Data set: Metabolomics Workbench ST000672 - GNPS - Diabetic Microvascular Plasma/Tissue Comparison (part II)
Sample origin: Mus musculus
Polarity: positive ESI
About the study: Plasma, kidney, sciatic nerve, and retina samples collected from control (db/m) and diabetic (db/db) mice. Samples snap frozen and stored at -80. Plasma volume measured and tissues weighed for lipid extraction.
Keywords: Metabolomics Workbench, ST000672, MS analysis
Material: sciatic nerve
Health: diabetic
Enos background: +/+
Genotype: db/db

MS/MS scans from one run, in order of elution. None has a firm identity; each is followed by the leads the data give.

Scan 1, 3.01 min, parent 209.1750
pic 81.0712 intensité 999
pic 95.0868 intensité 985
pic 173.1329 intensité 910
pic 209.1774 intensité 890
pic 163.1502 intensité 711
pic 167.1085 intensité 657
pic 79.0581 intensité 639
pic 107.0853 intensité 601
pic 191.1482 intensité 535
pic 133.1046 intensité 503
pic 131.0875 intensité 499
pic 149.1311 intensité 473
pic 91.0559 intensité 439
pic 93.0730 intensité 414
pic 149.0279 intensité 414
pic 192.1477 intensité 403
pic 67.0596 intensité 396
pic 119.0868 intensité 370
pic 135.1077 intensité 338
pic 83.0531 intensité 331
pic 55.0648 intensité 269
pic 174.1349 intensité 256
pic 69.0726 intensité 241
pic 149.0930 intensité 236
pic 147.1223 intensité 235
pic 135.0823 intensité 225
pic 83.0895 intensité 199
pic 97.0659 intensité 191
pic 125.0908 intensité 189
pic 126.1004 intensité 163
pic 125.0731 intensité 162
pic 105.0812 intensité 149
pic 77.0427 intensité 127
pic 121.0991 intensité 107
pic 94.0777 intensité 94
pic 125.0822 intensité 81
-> No annotation.

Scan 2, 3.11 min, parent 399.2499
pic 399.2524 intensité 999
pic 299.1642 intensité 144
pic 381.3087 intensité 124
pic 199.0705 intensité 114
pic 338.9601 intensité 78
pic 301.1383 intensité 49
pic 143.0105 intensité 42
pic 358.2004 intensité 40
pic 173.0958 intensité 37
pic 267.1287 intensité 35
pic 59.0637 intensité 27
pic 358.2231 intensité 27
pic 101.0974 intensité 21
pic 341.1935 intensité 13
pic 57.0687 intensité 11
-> Ion formula C18H40O7P+; adduct and structure open.

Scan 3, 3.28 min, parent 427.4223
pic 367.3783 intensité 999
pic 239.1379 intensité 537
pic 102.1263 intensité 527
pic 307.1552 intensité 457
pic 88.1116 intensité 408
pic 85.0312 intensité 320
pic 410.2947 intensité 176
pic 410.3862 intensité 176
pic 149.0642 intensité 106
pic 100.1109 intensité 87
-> Low-mass fragments fit 100.1109 C6H14N+, 88.1116 C5H14N+.

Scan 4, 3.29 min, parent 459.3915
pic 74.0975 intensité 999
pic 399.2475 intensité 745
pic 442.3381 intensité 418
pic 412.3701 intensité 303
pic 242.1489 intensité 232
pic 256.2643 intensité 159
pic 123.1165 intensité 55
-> Low-mass fragments fit 123.1165 C9H15+, 74.0975 C4H12N+.

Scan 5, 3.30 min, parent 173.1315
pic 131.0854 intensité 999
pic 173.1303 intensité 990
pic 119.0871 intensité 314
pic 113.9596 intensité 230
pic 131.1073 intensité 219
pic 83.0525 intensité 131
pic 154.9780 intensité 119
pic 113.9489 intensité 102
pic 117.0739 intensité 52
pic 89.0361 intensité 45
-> Ion formula C13H17+; adduct and structure open.

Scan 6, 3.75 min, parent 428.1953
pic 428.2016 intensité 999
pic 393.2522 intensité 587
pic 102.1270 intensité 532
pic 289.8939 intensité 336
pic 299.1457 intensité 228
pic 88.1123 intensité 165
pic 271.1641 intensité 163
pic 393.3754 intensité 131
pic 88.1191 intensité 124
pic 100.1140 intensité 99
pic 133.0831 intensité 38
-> Low-mass fragments fit 102.1270 C6H16N+, 88.1123 C5H14N+.

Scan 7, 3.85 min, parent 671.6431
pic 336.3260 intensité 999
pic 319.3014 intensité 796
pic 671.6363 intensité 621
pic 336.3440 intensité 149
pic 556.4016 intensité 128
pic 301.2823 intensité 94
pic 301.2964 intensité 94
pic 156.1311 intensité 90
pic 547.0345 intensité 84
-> The ion at 336.3260 would be the monomer if this is a proton-bound dimer. Candidate ion formulas, none certain: C44H83N2O2+, score 0.55. Under C44H83N2O2+: main product ions: 336.3260 C22H42NO+, 319.3014 C22H39O+.

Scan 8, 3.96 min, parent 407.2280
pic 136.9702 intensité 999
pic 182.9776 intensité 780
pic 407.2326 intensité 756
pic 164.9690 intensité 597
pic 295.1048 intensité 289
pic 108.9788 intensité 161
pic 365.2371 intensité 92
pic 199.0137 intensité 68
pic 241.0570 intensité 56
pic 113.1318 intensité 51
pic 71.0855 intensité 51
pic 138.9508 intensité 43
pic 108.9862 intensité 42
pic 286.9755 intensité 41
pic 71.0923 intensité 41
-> Low-mass fragments fit 113.1318 C8H17+, 71.0855 C5H11+.

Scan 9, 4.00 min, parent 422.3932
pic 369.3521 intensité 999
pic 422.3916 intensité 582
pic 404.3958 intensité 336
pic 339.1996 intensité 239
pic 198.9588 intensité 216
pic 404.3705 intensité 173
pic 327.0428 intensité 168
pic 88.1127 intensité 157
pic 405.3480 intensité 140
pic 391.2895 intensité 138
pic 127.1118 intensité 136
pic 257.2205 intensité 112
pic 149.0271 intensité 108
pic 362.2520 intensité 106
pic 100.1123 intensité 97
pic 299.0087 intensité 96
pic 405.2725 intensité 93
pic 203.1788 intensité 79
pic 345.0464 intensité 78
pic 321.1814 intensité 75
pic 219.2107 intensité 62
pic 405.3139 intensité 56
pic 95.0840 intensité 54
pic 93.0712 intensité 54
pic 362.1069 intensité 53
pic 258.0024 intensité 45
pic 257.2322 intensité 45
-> Low-mass fragments fit 100.1123 C6H14N+, 88.1127 C5H14N+.

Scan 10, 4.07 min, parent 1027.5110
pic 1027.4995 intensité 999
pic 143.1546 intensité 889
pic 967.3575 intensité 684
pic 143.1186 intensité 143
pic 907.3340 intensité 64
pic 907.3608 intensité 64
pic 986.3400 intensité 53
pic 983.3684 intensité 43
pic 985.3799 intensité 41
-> Low-mass fragments fit 143.1546 C8H19N2+, 143.1186 C7H15N2O+.

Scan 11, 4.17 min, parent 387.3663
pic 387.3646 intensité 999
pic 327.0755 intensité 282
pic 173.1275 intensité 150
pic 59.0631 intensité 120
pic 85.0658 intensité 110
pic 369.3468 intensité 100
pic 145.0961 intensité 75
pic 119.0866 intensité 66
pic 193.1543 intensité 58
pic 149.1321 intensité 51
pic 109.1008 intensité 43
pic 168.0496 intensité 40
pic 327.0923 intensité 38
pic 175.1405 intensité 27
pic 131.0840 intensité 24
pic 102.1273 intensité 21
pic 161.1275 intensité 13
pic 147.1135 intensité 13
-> Low-mass fragments fit 149.1321 C11H17+, 145.0961 C6H13N2O2+, 119.0866 C9H11+, 109.1008 C8H13+, 102.1273 C6H16N+, 85.0658 C5H9O+.

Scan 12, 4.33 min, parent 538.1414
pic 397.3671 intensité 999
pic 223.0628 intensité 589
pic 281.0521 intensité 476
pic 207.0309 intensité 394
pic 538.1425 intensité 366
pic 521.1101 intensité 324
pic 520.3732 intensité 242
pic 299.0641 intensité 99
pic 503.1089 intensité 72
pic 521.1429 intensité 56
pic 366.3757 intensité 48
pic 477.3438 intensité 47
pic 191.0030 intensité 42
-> Reads as siloxane background ion.

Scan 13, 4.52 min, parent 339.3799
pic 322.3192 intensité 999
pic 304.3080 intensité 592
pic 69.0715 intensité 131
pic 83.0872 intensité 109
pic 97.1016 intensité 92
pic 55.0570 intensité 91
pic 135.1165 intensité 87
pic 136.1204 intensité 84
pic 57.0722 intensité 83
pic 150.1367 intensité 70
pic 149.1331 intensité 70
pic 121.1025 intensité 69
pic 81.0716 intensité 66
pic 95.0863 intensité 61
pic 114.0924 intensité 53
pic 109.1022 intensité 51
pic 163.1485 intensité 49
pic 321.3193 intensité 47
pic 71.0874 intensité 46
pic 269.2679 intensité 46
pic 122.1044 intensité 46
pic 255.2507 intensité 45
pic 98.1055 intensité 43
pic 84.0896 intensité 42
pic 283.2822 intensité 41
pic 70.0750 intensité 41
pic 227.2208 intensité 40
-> Low-mass fragments fit 135.1165 C10H15+, 114.0924 C6H12NO+, 109.1022 C8H13+, 97.1016 C7H13+, 95.0863 C7H11+.

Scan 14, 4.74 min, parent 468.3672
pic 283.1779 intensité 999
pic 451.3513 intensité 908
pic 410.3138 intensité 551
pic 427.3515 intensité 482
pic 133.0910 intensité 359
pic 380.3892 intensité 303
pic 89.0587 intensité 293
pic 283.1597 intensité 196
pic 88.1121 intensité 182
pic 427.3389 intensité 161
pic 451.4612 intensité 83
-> Tentative composition C27H50NO5+. The call may need more than this one scan.

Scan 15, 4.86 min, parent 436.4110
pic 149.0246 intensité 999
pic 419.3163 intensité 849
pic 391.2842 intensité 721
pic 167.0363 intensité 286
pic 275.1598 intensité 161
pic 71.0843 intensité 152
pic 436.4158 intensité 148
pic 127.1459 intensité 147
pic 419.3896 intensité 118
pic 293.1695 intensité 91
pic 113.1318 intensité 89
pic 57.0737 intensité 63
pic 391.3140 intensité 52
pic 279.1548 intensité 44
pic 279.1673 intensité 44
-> Low-mass fragments fit 113.1318 C8H17+, 71.0843 C5H11+.

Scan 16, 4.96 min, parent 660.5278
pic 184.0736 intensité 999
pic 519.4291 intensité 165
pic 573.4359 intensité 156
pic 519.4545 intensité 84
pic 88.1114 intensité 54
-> Low-mass fragments fit 88.1114 C5H14N+. Candidate ion formulas, none certain: C39H70N3O5+, score 0.09.
